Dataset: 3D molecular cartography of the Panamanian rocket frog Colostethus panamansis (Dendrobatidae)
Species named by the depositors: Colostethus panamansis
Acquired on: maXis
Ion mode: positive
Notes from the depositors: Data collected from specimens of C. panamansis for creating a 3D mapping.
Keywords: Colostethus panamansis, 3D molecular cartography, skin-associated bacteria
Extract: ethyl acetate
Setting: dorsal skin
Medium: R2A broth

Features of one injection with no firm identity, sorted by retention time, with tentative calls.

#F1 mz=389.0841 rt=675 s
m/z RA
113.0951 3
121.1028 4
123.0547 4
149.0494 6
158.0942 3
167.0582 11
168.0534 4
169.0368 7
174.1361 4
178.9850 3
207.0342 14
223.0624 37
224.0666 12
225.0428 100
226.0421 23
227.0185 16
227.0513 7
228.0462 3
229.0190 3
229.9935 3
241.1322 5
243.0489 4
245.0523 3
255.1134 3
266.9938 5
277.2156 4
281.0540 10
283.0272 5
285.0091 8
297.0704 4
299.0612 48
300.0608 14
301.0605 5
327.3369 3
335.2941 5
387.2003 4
Likely siloxane background ion. Estimated probability 0.95.

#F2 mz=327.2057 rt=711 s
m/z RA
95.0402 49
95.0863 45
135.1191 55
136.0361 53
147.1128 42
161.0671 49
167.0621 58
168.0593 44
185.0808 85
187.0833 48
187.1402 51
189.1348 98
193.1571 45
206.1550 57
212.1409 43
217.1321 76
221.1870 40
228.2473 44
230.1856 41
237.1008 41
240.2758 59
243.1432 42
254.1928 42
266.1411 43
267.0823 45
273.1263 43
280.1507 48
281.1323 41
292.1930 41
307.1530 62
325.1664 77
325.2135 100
Best ion formula, uncertain: C20H27N2O2+.

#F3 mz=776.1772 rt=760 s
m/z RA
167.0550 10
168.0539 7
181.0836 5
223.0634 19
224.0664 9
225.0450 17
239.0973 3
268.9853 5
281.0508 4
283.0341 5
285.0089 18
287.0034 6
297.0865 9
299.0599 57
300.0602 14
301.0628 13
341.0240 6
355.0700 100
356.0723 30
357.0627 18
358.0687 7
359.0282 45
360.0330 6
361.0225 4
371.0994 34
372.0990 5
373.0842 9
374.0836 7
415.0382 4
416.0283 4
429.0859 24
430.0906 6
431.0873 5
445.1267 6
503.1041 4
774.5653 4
Likely siloxane background ion. Estimated probability 0.95.
